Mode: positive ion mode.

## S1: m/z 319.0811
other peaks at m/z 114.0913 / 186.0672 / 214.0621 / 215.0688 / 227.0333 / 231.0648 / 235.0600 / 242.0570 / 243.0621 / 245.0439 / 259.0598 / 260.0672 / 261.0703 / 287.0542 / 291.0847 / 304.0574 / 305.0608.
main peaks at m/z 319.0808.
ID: Formula: undetermined. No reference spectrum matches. Observed at 2.6 min.

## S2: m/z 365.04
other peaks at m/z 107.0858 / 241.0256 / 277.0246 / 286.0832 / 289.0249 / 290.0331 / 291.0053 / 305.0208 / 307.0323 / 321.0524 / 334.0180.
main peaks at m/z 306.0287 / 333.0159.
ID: Formula: undetermined. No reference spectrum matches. Observed at 3.9 min.

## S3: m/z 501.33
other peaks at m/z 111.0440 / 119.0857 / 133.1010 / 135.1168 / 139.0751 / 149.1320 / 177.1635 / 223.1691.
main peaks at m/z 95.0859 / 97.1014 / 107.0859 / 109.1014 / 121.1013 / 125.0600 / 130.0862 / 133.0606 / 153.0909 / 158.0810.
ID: By mass alone: 125.0600 C7H9O2+, 119.0857 C9H11+, 109.1014 C8H13+, 107.0859 C8H11+, 97.1014 C7H13+, 95.0859 C7H11+. Formula: undetermined. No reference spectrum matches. Observed at 4.1 min.

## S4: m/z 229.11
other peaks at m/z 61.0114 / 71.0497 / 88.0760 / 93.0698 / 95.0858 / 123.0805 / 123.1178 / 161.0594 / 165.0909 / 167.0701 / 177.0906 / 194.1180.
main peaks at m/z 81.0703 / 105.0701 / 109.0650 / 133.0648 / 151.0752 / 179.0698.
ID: By mass alone: 109.0650 C7H9O+, 105.0701 C8H9+, 95.0858 C7H11+, 93.0698 C7H9+, 88.0760 C4H10NO+, 81.0703 C6H9+, 71.0497 C4H7O+. Formula: undetermined. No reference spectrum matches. Observed at 1.8 min.

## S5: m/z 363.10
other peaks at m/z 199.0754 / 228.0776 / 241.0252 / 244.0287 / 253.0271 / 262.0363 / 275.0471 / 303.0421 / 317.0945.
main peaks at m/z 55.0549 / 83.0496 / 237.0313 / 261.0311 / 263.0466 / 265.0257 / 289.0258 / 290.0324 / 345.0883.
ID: By mass alone: 83.0496 C5H7O+, 55.0549 C4H7+. Formula: undetermined. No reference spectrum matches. Observed at 3.4 min.

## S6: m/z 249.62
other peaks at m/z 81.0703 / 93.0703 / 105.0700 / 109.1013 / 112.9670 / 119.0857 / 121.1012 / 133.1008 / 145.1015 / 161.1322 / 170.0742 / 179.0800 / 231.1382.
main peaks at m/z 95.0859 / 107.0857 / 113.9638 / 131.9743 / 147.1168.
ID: Formula: undetermined. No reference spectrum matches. Observed at 3.9 min.

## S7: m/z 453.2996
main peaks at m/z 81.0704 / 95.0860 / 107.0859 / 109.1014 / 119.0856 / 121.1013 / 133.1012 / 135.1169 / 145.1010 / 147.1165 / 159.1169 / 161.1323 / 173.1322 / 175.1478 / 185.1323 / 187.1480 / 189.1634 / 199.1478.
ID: By mass alone: 119.0856 C9H11+, 109.1014 C8H13+, 107.0859 C8H11+, 95.0860 C7H11+, 81.0704 C6H9+. Formula: undetermined. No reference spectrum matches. Observed at 3.7 min.

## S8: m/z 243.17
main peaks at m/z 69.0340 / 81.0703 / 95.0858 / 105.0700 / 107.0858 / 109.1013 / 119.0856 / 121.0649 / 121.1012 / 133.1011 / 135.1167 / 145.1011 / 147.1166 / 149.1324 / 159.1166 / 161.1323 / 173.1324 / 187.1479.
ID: By mass alone: 109.1013 C8H13+, 107.0858 C8H11+, 95.0858 C7H11+, 81.0703 C6H9+, 69.0340 C4H5O+. Formula: undetermined. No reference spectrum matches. Observed at 3.5 min.

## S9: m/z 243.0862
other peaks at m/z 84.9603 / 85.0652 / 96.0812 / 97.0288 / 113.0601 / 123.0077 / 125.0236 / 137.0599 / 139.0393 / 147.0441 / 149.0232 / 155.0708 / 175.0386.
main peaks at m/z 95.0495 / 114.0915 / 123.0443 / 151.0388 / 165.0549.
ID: By mass alone: 155.0708 C8H11O3+, 139.0393 C7H7O3+, 125.0236 C6H5O3+, 123.0443 C7H7O2+, 113.0601 C6H9O2+, 97.0288 C5H5O2+, 96.0812 C6H10N+, 95.0495 C6H7O+, 85.0652 C5H9O+. Formula: undetermined. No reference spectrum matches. Observed at 1.6 min.

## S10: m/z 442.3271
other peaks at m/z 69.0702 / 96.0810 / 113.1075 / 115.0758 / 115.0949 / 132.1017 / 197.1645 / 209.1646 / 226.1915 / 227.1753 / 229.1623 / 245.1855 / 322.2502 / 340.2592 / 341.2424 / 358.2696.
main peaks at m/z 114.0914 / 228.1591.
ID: Formula: undetermined. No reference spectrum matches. Observed at 2.7 min.

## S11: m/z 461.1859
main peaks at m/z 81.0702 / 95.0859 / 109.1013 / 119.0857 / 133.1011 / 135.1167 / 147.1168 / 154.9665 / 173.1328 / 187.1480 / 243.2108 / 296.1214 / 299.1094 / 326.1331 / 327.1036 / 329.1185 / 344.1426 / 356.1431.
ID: By mass alone: 119.0857 C9H11+, 109.1013 C8H13+, 95.0859 C7H11+, 81.0702 C6H9+. Formula: undetermined. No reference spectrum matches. Observed at 3.9 min.

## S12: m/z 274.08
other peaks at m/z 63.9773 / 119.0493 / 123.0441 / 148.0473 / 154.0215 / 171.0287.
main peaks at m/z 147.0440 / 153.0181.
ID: Formula: undetermined. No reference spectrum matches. Observed at 3.1 min.

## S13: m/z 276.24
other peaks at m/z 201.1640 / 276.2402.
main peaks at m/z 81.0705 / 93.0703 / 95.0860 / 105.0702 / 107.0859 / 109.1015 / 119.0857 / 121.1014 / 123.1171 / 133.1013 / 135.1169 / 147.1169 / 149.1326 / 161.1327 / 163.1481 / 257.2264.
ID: By mass alone: 109.1015 C8H13+, 95.0860 C7H11+, 81.0705 C6H9+. Formula: undetermined. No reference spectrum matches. Observed at 4.3 min.

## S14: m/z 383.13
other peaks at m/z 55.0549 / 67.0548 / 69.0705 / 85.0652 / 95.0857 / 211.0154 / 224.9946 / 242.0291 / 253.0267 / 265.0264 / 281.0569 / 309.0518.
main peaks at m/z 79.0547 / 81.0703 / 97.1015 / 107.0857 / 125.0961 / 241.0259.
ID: By mass alone: 107.0857 C8H11+, 97.1015 C7H13+, 95.0857 C7H11+, 85.0652 C5H9O+, 81.0703 C6H9+, 79.0547 C6H7+, 69.0705 C5H9+, 67.0548 C5H7+, 55.0549 C4H7+. Formula: undetermined. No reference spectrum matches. Observed at 3.9 min.

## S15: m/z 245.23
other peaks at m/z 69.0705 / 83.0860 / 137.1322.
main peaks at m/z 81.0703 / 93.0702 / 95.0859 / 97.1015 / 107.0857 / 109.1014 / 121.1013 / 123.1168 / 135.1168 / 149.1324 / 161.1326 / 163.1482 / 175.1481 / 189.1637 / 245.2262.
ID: The ion at 123.1168 would be the monomer if this is a proton-bound dimer. Formula: undetermined. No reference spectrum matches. Observed at 4.5 min.

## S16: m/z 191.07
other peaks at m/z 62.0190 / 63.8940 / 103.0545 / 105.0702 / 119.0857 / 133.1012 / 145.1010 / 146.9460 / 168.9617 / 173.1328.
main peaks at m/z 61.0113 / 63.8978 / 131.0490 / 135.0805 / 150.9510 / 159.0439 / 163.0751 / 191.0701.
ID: By mass alone: 119.0857 C9H11+, 105.0702 C8H9+, 103.0545 C8H7+. Formula: undetermined. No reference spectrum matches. Observed at 1.7 min.

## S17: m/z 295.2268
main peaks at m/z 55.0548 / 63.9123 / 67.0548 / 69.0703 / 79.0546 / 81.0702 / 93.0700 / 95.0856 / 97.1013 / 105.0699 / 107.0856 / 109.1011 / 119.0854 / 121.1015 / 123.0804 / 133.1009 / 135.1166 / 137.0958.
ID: By mass alone: 119.0854 C9H11+, 109.1011 C8H13+, 107.0856 C8H11+, 105.0699 C8H9+, 97.1013 C7H13+, 95.0856 C7H11+, 93.0700 C7H9+, 81.0702 C6H9+, 79.0546 C6H7+, 69.0703 C5H9+, 67.0548 C5H7+, 55.0548 C4H7+. Formula: undetermined. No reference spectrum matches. Observed at 3.6 min.

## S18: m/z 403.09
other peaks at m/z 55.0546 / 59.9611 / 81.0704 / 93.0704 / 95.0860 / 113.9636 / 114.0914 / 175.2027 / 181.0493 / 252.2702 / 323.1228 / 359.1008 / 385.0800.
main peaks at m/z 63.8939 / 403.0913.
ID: By mass alone: 95.0860 C7H11+, 93.0704 C7H9+, 81.0704 C6H9+, 55.0546 C4H7+. Formula: undetermined. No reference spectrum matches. Observed at 3.4 min.

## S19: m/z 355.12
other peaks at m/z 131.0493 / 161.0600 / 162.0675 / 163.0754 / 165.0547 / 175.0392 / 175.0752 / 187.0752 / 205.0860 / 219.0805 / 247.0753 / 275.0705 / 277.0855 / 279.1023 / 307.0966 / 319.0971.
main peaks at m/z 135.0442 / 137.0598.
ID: Formula: undetermined. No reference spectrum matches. Observed at 3.9 min.

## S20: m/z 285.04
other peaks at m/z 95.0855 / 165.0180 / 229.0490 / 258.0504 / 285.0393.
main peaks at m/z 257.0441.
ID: Formula: undetermined. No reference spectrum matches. Observed at 2.8 min.

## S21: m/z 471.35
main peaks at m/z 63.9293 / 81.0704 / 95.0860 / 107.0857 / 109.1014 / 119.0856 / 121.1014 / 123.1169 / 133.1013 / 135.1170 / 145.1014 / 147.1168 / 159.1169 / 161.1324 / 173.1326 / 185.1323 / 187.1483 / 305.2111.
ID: By mass alone: 119.0856 C9H11+, 109.1014 C8H13+, 107.0857 C8H11+, 95.0860 C7H11+, 81.0704 C6H9+. Formula: undetermined. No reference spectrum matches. Observed at 4.0 min.

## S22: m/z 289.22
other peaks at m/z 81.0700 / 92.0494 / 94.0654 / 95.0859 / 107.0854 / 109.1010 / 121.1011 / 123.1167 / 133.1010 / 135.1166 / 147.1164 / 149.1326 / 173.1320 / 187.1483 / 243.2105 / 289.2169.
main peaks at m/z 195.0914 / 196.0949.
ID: Formula: undetermined. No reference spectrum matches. Observed at 3.0 min.

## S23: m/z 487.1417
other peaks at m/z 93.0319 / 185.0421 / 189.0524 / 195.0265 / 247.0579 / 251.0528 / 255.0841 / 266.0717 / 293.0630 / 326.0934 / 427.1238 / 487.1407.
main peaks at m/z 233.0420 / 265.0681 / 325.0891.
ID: Formula: undetermined. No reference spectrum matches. Observed at 1.6 min.

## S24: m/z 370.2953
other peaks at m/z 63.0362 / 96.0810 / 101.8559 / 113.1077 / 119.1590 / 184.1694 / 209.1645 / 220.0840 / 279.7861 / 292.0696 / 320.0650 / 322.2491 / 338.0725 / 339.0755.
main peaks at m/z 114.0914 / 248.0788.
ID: By mass alone: 113.1077 C6H13N2+, 96.0810 C6H10N+. Formula: undetermined. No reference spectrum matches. Observed at 2.9 min.

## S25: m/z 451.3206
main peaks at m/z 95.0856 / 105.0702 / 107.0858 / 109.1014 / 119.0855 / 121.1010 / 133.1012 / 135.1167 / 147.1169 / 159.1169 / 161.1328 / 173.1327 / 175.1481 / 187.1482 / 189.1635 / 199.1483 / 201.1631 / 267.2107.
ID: By mass alone: 119.0855 C9H11+, 109.1014 C8H13+, 107.0858 C8H11+, 105.0702 C8H9+, 95.0856 C7H11+. Formula: undetermined. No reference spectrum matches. Observed at 3.5 min.

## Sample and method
Source: Euphorbiaceae
MS platform: Q-Exactive Plus
Preparation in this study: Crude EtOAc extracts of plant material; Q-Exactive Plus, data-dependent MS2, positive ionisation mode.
Material: plant crude extract
Extract: ethyl acetate
Method: Q-Exactive Plus, ddMS2, positive mode
Setting: New Caledonia
Study: New Caledonian Euphorbiaceae part1
